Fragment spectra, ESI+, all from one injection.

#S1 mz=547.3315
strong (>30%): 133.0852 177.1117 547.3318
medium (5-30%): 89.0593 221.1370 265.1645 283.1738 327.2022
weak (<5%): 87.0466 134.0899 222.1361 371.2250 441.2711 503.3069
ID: Tentatively dodecaethylene glycol, OCCOCCOCCOCCOCCOCCOCCOCCOCCOCCOCCOCCO (C24H50O13, [M+H]+). Confidence 0.70. tR 173 s.
Peak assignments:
  m/z 547.3318 C24H51O13+ precursor
  m/z 503.3069 C22H47O12+ loss of C2H4O
  m/z 441.2711 C20H41O10+ loss of C4H10O3
  m/z 371.2250 C16H35O9+ loss of C8H16O4
  m/z 327.2022 C14H31O8+
  m/z 283.1738 C12H27O7+
  m/z 265.1645 C12H25O6+
  m/z 221.1370 C10H21O5+
  m/z 177.1117 C8H17O4+
  m/z 133.0852 C6H13O3+
  m/z 89.0593 C4H9O2+
Possible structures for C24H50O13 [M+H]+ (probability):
  0.70 dodecaethylene glycol, OCCOCCOCCOCCOCCOCCOCCOCCOCCOCCOCCOCCO
  0.30 none of these

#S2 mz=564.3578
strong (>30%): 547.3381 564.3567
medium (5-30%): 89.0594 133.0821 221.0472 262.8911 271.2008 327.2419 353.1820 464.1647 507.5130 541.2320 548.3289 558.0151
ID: Ion formula C24H54NO13+; adduct and structure open. A better scan would help confirm this. tR 175 s.

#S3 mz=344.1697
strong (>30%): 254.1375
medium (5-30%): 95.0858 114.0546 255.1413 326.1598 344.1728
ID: Ranked ion formulas (unconfirmed): C16H26NO7+, score 0.72; C14H27NNaO7+, score 0.26. If right, neutral C16H25NO7, [M+H]+. Assuming C16H26NO7+: fragment formulas: 326.1598 C16H24NO6+, 254.1375 C13H20NO4+, 114.0546 C5H8NO2+, 95.0858 C7H11+. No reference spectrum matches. tR 179 s.

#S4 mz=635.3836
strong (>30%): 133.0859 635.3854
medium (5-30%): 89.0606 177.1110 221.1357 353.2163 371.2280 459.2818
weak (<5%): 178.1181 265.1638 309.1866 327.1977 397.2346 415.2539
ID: Tentatively HO-PEG14-OH, OCCOCCOCCOCCOCCOCCOCCOCCOCCOCCOCCOCCOCCOCCO (C28H58O15, [M+H]+). Likely class: Organooxygen compounds. Confidence 0.65. tR 182 s.
Peak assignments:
  m/z 635.3854 C28H59O15+ precursor
  m/z 459.2818 C20H43O11+ loss of C8H16O4
  m/z 415.2539 C18H39O10+
  m/z 371.2280 C16H35O9+
  m/z 353.2163 C16H33O8+
  m/z 327.1977 C21H27O3+
  m/z 309.1866 C21H25O2+
  m/z 265.1638 C12H25O6+
  m/z 177.1110 C8H17O4+
  m/z 133.0859 C6H13O3+
  m/z 89.0606 C4H9O2+
Possible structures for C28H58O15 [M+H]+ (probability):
  0.65 HO-PEG14-OH, OCCOCCOCCOCCOCCOCCOCCOCCOCCOCCOCCOCCOCCOCCO
  0.35 none of these

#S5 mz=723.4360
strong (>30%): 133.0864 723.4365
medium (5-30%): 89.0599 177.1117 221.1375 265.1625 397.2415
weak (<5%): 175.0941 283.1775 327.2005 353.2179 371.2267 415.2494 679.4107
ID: Tentatively HO-PEG16-OH, OCCOCCOCCOCCOCCOCCOCCOCCOCCOCCOCCOCCOCCOCCOCCOCCO (C32H66O17, [M+H]+). Confidence 0.67. tR 190 s.
Peak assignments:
  m/z 723.4365 C32H67O17+ precursor
  m/z 679.4107 C30H63O16+ loss of C2H4O
  m/z 415.2494 C18H39O10+
  m/z 371.2267 C16H35O9+
  m/z 353.2179 C16H33O8+
  m/z 327.2005 C14H31O8+
  m/z 283.1775 C12H27O7+
  m/z 265.1625 C12H25O6+
  m/z 221.1375 C10H21O5+
  m/z 177.1117 C8H17O4+
  m/z 133.0864 C6H13O3+
  m/z 89.0599 C4H9O2+
Possible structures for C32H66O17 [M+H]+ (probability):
  0.67 HO-PEG16-OH, OCCOCCOCCOCCOCCOCCOCCOCCOCCOCCOCCOCCOCCOCCOCCOCCO
  0.33 none of these

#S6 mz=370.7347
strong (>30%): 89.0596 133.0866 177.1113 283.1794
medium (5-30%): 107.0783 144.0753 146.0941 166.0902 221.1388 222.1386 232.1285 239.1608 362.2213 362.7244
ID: Low-mass fragments fit 144.0753 C5H10N3O2+, 89.0596 C4H9O2+. Often a marker: 89.0596 (polyethylene glycol unit); isomers are possible. No formula scored well. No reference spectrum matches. tR 191 s.

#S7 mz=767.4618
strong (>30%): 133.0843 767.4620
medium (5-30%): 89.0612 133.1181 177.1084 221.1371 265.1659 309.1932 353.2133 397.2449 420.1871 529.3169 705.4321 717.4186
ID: Likely HO-PEG17-OH, OCCOCCOCCOCCOCCOCCOCCOCCOCCOCCOCCOCCOCCOCCOCCOCCOCCO (C34H70O18, [M+H]+). Confidence 0.83. tR 194 s.
Peak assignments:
  m/z 767.4620 C34H71O18+ precursor
  m/z 705.4321 C32H65O16+ (piece *CCOCCOCCOCCOCCOCCOCCOCCOCCOCCOCCOCCOCCOCCOCCOCCO)
  m/z 529.3169 C24H49O12+ (piece *CCOCCOCCOCCOCCOCCOCCOCCOCCOCCOCCOCCO)
  m/z 397.2449 C18H37O9+ (piece *CCOCCOCCOCCOCCOCCOCCOCCOCCO)
  m/z 309.1932 C14H29O7+ (piece *CCOCCOCCOCCOCCOCCOCCO)
  m/z 265.1659 C12H25O6+ (piece *CCOCCOCCOCCOCCOCCO)
  m/z 221.1371 C10H21O5+ (piece *CCOCCOCCOCCOCCO)
  m/z 133.0843 C6H13O3+ (piece *CCOCCOCCO)
  m/z 89.0612 C4H9O2+ (piece *CCOCCO)
Possible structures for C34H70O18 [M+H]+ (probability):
  0.83 HO-PEG17-OH, OCCOCCOCCOCCOCCOCCOCCOCCOCCOCCOCCOCCOCCOCCOCCOCCOCCO
  0.17 none of these

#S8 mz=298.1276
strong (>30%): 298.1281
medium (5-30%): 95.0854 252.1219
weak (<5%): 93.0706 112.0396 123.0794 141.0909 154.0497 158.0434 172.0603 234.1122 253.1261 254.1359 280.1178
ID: Best ion formula, uncertain: C14H20NO6+. Confidence 0.51. tR 197 s.
Peak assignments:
  m/z 298.1281 C14H20NO6+ precursor
  m/z 280.1178 C14H18NO5+ loss of H2O
  m/z 254.1359 C13H20NO4+ loss of CO2
  m/z 252.1219 C13H18NO4+ loss of CH2O2
  m/z 234.1122 C13H16NO3+ loss of CH2O2 + H2O
  m/z 172.0603 C7H10NO4+ loss of C7H10O2
  m/z 158.0434 C6H8NO4+ loss of C8H12O2
  m/z 154.0497 C7H8NO3+ loss of C7H12O3
  m/z 141.0909 C8H13O2+ loss of C6H7NO4
  m/z 123.0794 C8H11O+ loss of C6H9NO5
  m/z 112.0396 C5H6NO2+ loss of C9H14O4
  m/z 95.0854 C7H11+
  m/z 93.0706 C7H9+

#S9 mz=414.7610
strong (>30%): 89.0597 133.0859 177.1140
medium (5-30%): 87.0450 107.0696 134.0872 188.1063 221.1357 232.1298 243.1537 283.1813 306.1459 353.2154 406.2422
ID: Low-mass fragments fit 107.0696 C4H11O3+, 89.0597 C4H9O2+, 87.0450 C4H7O2+. Often a marker: 89.0597 (polyethylene glycol unit); isomers are possible. No formula scored well. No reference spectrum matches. tR 198 s.

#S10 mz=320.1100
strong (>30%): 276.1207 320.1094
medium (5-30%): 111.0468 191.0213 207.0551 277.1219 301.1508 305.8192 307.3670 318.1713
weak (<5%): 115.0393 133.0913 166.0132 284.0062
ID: Best ion formula, uncertain: C14H19NNaO6+. A better scan would help confirm this. Confidence 0.71. tR 198 s.
Peak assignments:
  m/z 320.1094 C14H19NNaO6+ precursor
  m/z 276.1207 C13H19NNaO4+ loss of CO2
  m/z 115.0393 C5H7O3+

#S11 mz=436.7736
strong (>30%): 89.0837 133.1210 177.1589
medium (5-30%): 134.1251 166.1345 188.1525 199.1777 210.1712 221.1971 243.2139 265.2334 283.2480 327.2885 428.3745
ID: Low-mass fragments fit 133.1210 C7H17O2+. No formula scored well. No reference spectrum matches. tR 200 s.

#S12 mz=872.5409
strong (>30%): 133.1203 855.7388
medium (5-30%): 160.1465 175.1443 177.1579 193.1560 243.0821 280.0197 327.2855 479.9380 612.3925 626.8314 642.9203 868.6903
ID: Best ion formula, uncertain: C38H82NO20+. A better scan would help confirm this. tR 201 s.

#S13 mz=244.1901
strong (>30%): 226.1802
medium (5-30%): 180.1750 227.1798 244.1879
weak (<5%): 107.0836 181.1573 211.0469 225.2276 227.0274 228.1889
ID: Ion formula C13H26NO3+; adduct and structure open. A better scan would help confirm this. Confidence 0.91. tR 245 s.
Peak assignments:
  m/z 226.1802 C13H24NO2+ loss of H2O
  m/z 180.1750 C12H22N+ loss of CH2O2 + H2O

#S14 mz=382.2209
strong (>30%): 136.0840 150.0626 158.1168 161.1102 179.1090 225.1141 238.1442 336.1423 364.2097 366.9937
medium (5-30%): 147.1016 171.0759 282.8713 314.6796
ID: Best ion formula, uncertain: C20H32NO6+. A better scan would help confirm this. tR 249 s.

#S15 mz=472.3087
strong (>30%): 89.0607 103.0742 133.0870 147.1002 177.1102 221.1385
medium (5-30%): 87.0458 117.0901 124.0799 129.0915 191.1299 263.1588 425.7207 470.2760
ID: Low-mass fragments fit 89.0607 C4H9O2+, 87.0458 C4H7O2+. Often a marker: 89.0607 (polyethylene glycol unit); isomers are possible. No formula scored well. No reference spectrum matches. tR 257 s.

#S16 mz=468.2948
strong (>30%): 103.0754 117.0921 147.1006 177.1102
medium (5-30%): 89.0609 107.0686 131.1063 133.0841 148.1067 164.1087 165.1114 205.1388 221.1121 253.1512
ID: Low-mass fragments fit 107.0686 C4H11O3+, 89.0609 C4H9O2+. Often a marker: 89.0609 (polyethylene glycol unit); isomers are possible. No formula scored well. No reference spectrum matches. tR 268 s.

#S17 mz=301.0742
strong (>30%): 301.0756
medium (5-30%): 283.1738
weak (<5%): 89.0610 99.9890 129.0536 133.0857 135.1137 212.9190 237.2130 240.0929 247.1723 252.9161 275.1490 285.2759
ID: Best ion formula, uncertain: C18H15NaOP+. This ion alone may not settle the call. tR 271 s.

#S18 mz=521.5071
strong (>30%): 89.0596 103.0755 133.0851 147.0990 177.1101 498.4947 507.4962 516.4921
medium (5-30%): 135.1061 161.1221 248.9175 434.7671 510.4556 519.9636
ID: Low-mass fragments fit 89.0596 C4H9O2+. Often a marker: 89.0596 (polyethylene glycol unit); isomers are possible. No formula scored well. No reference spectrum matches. tR 289 s.

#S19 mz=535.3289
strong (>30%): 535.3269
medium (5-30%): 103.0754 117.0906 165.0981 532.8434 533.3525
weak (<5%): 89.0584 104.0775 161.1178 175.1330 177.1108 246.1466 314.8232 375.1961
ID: Low-mass fragments fit 89.0584 C4H9O2+. Often a marker: 89.0584 (polyethylene glycol unit); isomers are possible. No formula scored well. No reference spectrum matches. tR 308 s.

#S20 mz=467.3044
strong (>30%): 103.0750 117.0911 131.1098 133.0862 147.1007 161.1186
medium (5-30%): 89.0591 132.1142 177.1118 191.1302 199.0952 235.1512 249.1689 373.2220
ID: Low-mass fragments fit 132.1142 C5H14N3O+, 89.0591 C4H9O2+. Often a marker: 89.0591 (polyethylene glycol unit); isomers are possible. No formula scored well. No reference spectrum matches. tR 309 s.

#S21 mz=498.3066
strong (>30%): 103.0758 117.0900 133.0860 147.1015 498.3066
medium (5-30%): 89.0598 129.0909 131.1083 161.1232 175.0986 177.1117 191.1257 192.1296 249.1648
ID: Best ion formula, uncertain: C21H44N3O10+. A better scan would help confirm this. Confidence 0.74. tR 324 s.
Peak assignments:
  m/z 498.3066 C21H44N3O10+ precursor
  m/z 249.1648 C19H21+
  m/z 177.1117 C8H17O4+
  m/z 147.1015 C7H15O3+
  m/z 133.0860 C6H13O3+
  m/z 131.1083 C7H15O2+
  m/z 129.0909 C7H13O2+
  m/z 117.0900 C6H13O2+
  m/z 103.0758 C5H11O2+
  m/z 89.0598 C4H9O2+
Possible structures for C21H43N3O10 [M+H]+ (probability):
  0.25 COCCOCCOCCOCCOCCOCCOCCOCCOCCOCCN=[N+]=[N-]
  0.75 none of these

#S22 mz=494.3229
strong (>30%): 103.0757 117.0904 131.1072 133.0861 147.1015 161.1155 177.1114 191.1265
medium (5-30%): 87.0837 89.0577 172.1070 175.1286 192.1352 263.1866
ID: No formula scored well. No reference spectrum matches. tR 336 s.

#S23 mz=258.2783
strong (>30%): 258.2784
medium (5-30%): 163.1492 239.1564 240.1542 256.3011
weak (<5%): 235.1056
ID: Best ion formula, uncertain: C16H36NO+. A better scan would help confirm this. tR 344 s.

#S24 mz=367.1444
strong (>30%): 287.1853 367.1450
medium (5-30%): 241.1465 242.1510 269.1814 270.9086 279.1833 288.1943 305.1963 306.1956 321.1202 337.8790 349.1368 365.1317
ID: Neutral losses: H2O to 349.1368, SO3 to 287.1853. Ranked ion formulas (unconfirmed): C15H29O6P2+, score 0.35. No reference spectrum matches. tR 350 s.

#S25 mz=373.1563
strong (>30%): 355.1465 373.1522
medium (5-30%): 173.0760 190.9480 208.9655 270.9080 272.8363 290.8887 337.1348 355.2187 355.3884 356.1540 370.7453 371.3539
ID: Best ion formula, uncertain: C20H22FN2O4+. Confidence 0.57. tR 351 s.
Peak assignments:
  m/z 373.1522 C20H22FN2O4+ precursor
  m/z 355.1465 C20H20FN2O3+ loss of H2O
  m/z 337.1348 C20H18FN2O2+ loss of 2 H2O
  m/z 173.0760 C12H10F+

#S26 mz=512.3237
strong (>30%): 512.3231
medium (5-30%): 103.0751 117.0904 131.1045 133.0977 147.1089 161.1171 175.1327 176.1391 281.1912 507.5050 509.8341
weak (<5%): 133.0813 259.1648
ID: No formula scored well. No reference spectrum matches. tR 353 s.

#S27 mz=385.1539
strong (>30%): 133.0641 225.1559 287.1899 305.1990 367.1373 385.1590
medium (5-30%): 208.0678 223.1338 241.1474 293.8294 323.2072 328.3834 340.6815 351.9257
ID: Neutral losses: SO3 to 305.1990. No formula scored well. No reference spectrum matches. tR 353 s.

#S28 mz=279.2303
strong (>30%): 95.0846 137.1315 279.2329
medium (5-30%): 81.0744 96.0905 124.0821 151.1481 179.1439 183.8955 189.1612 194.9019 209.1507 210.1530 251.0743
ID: Ion formula C18H31O2+; adduct and structure open. A better scan would help confirm this. tR 354 s.

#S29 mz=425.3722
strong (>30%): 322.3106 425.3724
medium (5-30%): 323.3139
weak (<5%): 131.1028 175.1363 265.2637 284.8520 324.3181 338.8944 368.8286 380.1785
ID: [M+H]+ of C25H48N2O3; a weak lead is CCCCCCCCC=CCCCCCCCC(=O)NCCC[N+](C)(C)CC(=O)[O-] or something close to it. A better scan would help confirm this. Confidence 0.62. tR 360 s.
Peak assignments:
  m/z 425.3724 C25H49N2O3+ precursor
  m/z 322.3106 C21H40NO+ loss of C4H9NO2
Possible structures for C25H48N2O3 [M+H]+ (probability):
  0.62 CCCCCCCCC=CCCCCCCCC(=O)NCCC[N+](C)(C)CC(=O)[O-]
  0.38 none of these

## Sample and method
Source: Homo sapiens
MS platform: maXis
Study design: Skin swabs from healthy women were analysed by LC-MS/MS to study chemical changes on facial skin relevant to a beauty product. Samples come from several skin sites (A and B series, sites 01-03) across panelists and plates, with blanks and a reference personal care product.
Extract: ethanol-water 1:1
Method: C18 reverse phase, ESI positive, maXis
Material: facial skin swab
Clinical group: healthy
Data set: Shiseido skin samples
